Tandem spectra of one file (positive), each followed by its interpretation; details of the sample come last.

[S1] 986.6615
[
85.1011:18.7 [C6H13+]
87.0441:44.7 [C4H7O2+]
89.0597:100.0 [C4H9O2+]
121.0648:11.1 [C8H9O+]
131.0701:13.0 [C6H11O3+]
133.0858:64.2 [C6H13O3+]
147.0807:10.2 [C10H11O+]
149.0961:5.9 [C10H13O+]
163.1113:4.7 [C11H15O+]
165.0913:5.3 [C10H13O2+]
175.0963:8.1 [C8H15O4+]
177.1124:14.3 [C8H17O4+]
247.2054:23.1 [C17H27O+]
291.2314:23.7 [C19H31O2+]
986.6512:4.3 [C49H96NO18+ (precursor)]
]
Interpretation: Tentatively CCCCCCCCCc1ccc(OCCOCCOCCOCCOCCOCCOCCOCCOCCOCCOCCOCCOCCOCCOCCOCCOCCO)cc1 (C49H92O18, [M+NH4]+). Estimated probability 0.60. It comes off at 5.3 min.
Possible structures for C49H92O18 [M+NH4]+ (probability): CCCCCCCCCc1ccc(OCCOCCOCCOCCOCCOCCOCCOCCOCCOCCOCCOCCOCCOCCOCCOCCOCCO)cc1 60%; other 40%

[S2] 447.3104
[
81.0700:5.4 [C6H9+]
95.0855:70.0 [C7H11+]
109.1012:9.1 [C8H13+]
123.1165:5.2 [C9H15+]
127.0754:6.9 [C7H11O2+]
131.0854:4.7 [C10H11+]
145.1010:7.7 [C11H13+]
191.1061:11.4 [C12H15O2+]
205.1219:4.0 [C13H17O2+]
207.2112:12.5 [C15H27+]
257.2257:5.3 [C19H29+ loss of C8H14O5]
303.2316:100.0 [C20H31O2+ loss of C7H12O3]
321.2417:5.8 [C20H33O3+ loss of C7H10O2]
]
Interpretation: Tentative composition C27H43O5+. Estimated probability 0.85. It comes off at 6.7 min.
Possible structures for C27H42O5 [M+H]+ (probability): CC(C)=CCCC(C)C1CCC(C)c2c1cc(C)c(OC1OC(C)C(O)C(O)C1C)c2O 8%; CC(C)CCCC(C)C1CCC2C(=CC(=O)OC3(C)CCC(O)CC3=O)C(=O)CCC21C 4%; other 88%

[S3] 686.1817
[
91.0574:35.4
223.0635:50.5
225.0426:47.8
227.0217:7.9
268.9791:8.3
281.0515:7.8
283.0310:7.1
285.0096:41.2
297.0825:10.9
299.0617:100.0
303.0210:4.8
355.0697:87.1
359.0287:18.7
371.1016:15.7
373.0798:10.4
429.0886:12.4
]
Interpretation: Reads as siloxane background ion. Estimated probability 0.95. It comes off at 10.5 min.

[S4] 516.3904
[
85.1012:31.0 [C6H13+]
87.0442:10.2 [C4H7O2+]
89.0597:100.0
93.0698:7.2 [C7H9+]
121.0647:63.4 [C8H9O+]
133.0858:75.7
147.0803:13.9 [C10H11O+]
163.1116:4.3 [C11H15O+]
165.0909:53.4 [C10H13O2+]
177.1121:22.1
209.1172:19.1 [C12H17O3+]
261.2210:30.8 [C18H29O+]
271.1529:7.8 [C14H23O5+]
305.2475:35.3
315.1802:4.9 [C16H27O6+]
349.2747:5.8
359.2063:69.0 [C18H31O7+ loss of C10H23N]
499.3617:31.4 [C28H51O7+ loss of NH3]
]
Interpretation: Tentatively CCCCCCCCCCc1ccc(OCCOCCOCCOCCOCCOCCO)cc1 or a related isomer (C28H50O7, [M+NH4]+). Likely class: Benzene and substituted derivatives. Estimated probability 0.52. It comes off at 5.8 min.
Possible structures for C28H50O7 [M+NH4]+ (probability): CCCCCCCCCCc1ccc(OCCOCCOCCOCCOCCOCCO)cc1 30%; CCCCCCCC(C)(C)c1ccc(OCCOCCOCCOCCOCCOCCO)cc1 (in silico) 3%; other 67%

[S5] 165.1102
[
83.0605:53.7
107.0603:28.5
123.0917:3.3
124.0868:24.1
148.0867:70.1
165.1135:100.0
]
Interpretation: Possibly a dimer of the ion at 83.0605. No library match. Formula: undetermined. Fragments with one fitting formula: 83.0605 C4H7N2+. It comes off at 8.7 min.

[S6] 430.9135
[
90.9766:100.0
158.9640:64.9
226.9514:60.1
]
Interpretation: Reads as salt cluster ion (C6H6O12Na7+). Estimated probability 0.84. It comes off at 12.6 min.

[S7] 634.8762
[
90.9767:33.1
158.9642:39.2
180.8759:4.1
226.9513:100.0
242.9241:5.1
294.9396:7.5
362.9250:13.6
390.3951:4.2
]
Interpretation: Reads as inorganic or metal-containing ion. Estimated probability 0.80. It comes off at 13.7 min.

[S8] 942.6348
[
85.1012:17.3 [C6H13+]
87.0440:37.8 [C4H7O2+]
89.0597:100.0 [C4H9O2+]
121.0646:12.3 [C8H9O+]
131.0700:11.3 [C6H11O3+]
133.0857:58.5 [C6H13O3+]
147.0800:8.8 [C10H11O+]
149.0957:5.8 [C10H13O+]
163.1115:5.0 [C11H15O+]
175.0969:5.9 [C8H15O4+]
177.1118:13.8 [C8H17O4+]
247.2054:21.2 [C17H27O+]
291.2317:24.5 [C19H31O2+]
]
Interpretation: Tentatively CCCCCCCCCc1ccc(OCCOCCOCCOCCOCCOCCOCCOCCOCCOCCOCCOCCOCCOCCOCCOCCO)cc1 or a related isomer (C47H88O17, [M+NH4]+). Estimated probability 0.52. It comes off at 5.3 min.
Possible structures for C47H88O17 [M+NH4]+ (probability): CCCCCCCCCc1ccc(OCCOCCOCCOCCOCCOCCOCCOCCOCCOCCOCCOCCOCCOCCOCCOCCO)cc1 37%; CCCCCCC(C)(C)c1ccc(OCCOCCOCCOCCOCCOCCOCCOCCOCCOCCOCCOCCOCCOCCOCCOCCO)cc1 7%; CCCCCC(C)(CC)c1ccc(OCCOCCOCCOCCOCCOCCOCCOCCOCCOCCOCCOCCOCCOCCOCCOCCO)cc1 6%; CCCC(C)(CC(C)C)c1ccc(OCCOCCOCCOCCOCCOCCOCCOCCOCCOCCOCCOCCOCCOCCOCCOCCO)cc1 6%; other 44%

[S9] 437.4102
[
81.0698:8.2 [C6H9+]
84.0808:66.1 [C5H10N+]
95.0853:3.3 [C7H11+]
123.1166:41.3 [C9H15+]
140.1433:4.2 [C9H18N+]
364.3216:18.7 [C23H42NO2+ loss of C4H11N]
437.4090:100.0 [C27H53N2O2+ (precursor)]
]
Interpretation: Likely formula C27H52N2O2 ([M+H]+, ion C27H53N2O2+). Estimated probability 0.87. It comes off at 6.3 min.
Possible structures for C27H52N2O2 [M+H]+ (probability): CCCCCCCCCCCCCCCCC(=O)C(=O)NC1CC(C)(C)NC(C)(C)C1 (in silico) 13%; CCCCCCC(O)CC=CCCCCCCCC(=O)NC1CC(C)(C)NC(C)(C)C1 (in silico) 7%; other 80%

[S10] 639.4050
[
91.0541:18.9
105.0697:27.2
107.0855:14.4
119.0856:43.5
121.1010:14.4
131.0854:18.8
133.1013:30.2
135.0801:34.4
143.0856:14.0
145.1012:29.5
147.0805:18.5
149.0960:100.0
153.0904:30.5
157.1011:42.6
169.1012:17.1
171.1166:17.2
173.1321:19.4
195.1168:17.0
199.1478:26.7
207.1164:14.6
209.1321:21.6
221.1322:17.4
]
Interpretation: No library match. Formula candidates: C42H55O5+ (100% of fragment height). Fragments with one fitting formula: 173.1321 C13H17+, 171.1166 C13H15+, 169.1012 C13H13+, 157.1011 C12H13+, 145.1012 C11H13+, 143.0856 C11H11+, 133.1013 C10H13+, 131.0854 C10H11+, 121.1010 C9H13+, 119.0856 C9H11+, 107.0855 C8H11+, 105.0697 C8H9+, 91.0541 C7H7+. It comes off at 7.7 min.

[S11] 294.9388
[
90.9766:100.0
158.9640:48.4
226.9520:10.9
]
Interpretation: Reads as inorganic or metal-containing ion. Estimated probability 0.80. It comes off at 11.4 min.

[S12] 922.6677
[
85.1013:24.0 [C6H13+]
87.0442:19.9 [C4H7O2+]
89.0597:100.0 [C4H9O2+]
117.0910:10.4 [C6H13O2+]
131.0701:7.3 [C6H11O3+]
133.0858:71.2 [C6H13O3+]
175.0966:5.2 [C8H15O4+]
177.1121:23.4 [C8H17O4+]
]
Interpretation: Likely formula C45H92O17 ([M+NH4]+, ion C45H96NO17+). Likely class: Organooxygen compounds. Estimated probability 0.86. It comes off at 5.8 min.
Possible structures for C45H92O17 [M+NH4]+ (probability): CCCCCCCCCCCCCOCCOCCOCCOCCOCCOCCOCCOCCOCCOCCOCCOCCOCCOCCOCCOCCO 41%; CC(C)CCCCCCCCCCOCCOCCOCCOCCOCCOCCOCCOCCOCCOCCOCCOCCOCCOCCOCCOCCO 3%; other 56%

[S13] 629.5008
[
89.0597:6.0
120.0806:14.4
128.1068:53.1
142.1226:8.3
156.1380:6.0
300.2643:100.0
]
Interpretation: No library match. Formula candidates: C37H65N4O4+ (92% of fragment height). Fragments with one fitting formula: 120.0806 C8H10N+, 89.0597 C4H9O2+. It comes off at 5.9 min.

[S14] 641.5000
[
120.0807:13.6 [C8H10N+]
142.1226:60.2 [C8H16NO+]
156.1383:5.1 [C9H18NO+]
314.2801:100.0 [C17H36N3O2+]
]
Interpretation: Tentative composition C38H65N4O4+. Estimated probability 0.51. It comes off at 5.8 min.

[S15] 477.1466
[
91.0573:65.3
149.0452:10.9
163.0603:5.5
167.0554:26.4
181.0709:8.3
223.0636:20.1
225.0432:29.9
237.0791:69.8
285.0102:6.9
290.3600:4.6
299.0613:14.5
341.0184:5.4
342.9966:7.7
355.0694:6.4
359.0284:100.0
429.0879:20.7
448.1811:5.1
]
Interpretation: Reads as siloxane background ion. Estimated probability 0.95. It comes off at 8.0 min.

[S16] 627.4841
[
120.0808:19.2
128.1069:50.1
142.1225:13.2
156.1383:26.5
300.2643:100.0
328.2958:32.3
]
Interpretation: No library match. Formula candidates: C37H63N4O4+ (100% of fragment height). Fragments with one fitting formula: 120.0808 C8H10N+. It comes off at 5.5 min.

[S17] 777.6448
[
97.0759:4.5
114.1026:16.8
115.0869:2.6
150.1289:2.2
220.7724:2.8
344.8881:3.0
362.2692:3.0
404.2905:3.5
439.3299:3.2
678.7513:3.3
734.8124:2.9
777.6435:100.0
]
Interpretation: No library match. Formula: undetermined. Fragments with one fitting formula: 115.0869 C5H11N2O+, 97.0759 C5H9N2+. It comes off at 7.5 min.

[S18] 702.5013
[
89.0596:14.7 [C4H9O2+]
133.0861:10.4 [C6H13O3+]
227.2004:100.0 [C14H27O2+]
]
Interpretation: Likely CCCCCCCCCCCC(=O)OCCOCCOCCOCCOCCOCCOCCOCCOCCOCCOCCO or a close isomer (C34H68O13, [M+NH4]+). Likely class: Fatty Acyls. Estimated probability 0.74. It comes off at 5.3 min.
Possible structures for C34H68O13 [M+NH4]+ (probability): CCCCCCCCCCCC(=O)OCCOCCOCCOCCOCCOCCOCCOCCOCCOCCOCCO 74%; other 26%

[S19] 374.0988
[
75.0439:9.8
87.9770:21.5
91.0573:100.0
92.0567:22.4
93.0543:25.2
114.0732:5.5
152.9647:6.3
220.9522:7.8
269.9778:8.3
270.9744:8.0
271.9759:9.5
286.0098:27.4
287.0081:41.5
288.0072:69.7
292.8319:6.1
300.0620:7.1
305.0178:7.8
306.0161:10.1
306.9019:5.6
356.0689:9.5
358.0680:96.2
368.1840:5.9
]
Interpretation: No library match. Formula candidates: C18H20N3O2S2+ (46% of fragment height). Fragments with one fitting formula: 93.0543 C3H9O3+, 75.0439 C3H7O2+. It comes off at 7.6 min.

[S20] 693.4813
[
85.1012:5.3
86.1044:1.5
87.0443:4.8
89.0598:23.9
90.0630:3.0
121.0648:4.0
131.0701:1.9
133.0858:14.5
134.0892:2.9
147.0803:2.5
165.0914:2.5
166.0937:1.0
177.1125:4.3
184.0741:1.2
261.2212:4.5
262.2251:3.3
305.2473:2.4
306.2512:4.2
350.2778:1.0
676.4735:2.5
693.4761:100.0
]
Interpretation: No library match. Formula: undetermined. Fragments with one fitting formula: 89.0598 C4H9O2+, 87.0443 C4H7O2+, 85.1012 C6H13+. It comes off at 5.6 min.

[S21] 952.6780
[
85.1012:69.2 [C6H13+]
87.0441:20.4 [C4H7O2+]
89.0597:100.0 [C4H9O2+]
97.1010:5.4 [C7H13+]
117.0910:6.9 [C6H13O2+]
133.0857:67.3 [C6H13O3+]
141.1645:7.8 [C10H21+]
175.0958:5.1 [C8H15O4+]
177.1121:25.7 [C8H17O4+]
199.2063:5.1 [C13H27O+]
221.1383:4.2 [C10H21O5+]
709.0845:4.5
716.9874:4.0
884.1609:4.2
]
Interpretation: Tentatively CCCCCCCCCCCCOCCOCCOCCOCCOCCOCCOCCOCCOCCOCCOCCOCCOCCOCCOCCOCCOCCO or a related isomer (C46H94O18, [M+NH4]+). Likely class: Organooxygen compounds. Estimated probability 0.55. It comes off at 5.4 min.
Possible structures for C46H94O18 [M+NH4]+ (probability): CCCCCCCCCCCCOCCOCCOCCOCCOCCOCCOCCOCCOCCOCCOCCOCCOCCOCCOCCOCCOCCO 55%; other 45%

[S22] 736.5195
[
85.1012:26.3 [C6H13+]
87.0441:27.9 [C4H7O2+]
89.0597:100.0 [C4H9O2+]
121.0647:16.4 [C8H9O+]
131.0706:8.9 [C6H11O3+]
133.0858:72.1 [C6H13O3+]
147.0802:10.1 [C10H11O+]
149.0958:6.3 [C10H13O+]
165.0908:8.9 [C10H13O2+]
175.0965:4.6 [C8H15O4+]
177.1123:17.7 [C8H17O4+]
191.1065:4.3 [C12H15O2+]
261.2211:26.3 [C18H29O+]
287.2368:4.2 [C20H31O+]
305.2472:33.3 [C20H33O2+]
349.2716:6.3 [C22H37O3+]
719.4929:8.9 [C38H71O12+ loss of NH3]
736.5212:6.8 [C38H74NO12+ (precursor)]
]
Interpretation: Likely formula C38H70O12 ([M+NH4]+, ion C38H74NO12+). Likely class: Phenol ethers. Estimated probability 0.80. It comes off at 5.7 min.
Possible structures for C38H70O12 [M+NH4]+ (probability): CCCCCCCCCCc1ccc(OCCOCCOCCOCCOCCOCCOCCOCCOCCOCCOCCO)cc1 (in silico) 12%; other 88%

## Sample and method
Sample origin: Tunicata
Acquired on: Q Exactive
Preparation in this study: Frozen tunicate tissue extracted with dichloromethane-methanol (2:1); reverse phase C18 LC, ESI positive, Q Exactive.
Study design: Didemnid tunicates were collected around Algoa Bay, extracted for untargeted LC-MS/MS. The data were used for feature-based molecular networking and GNPS ion identity networking to explore natural products across tunicate species and sites.
Sample metadata: method: C18 reverse phase, ESI positive, Q Exactive; extract: dichloromethane-methanol (2:1); material: tunicate tissue
Dataset: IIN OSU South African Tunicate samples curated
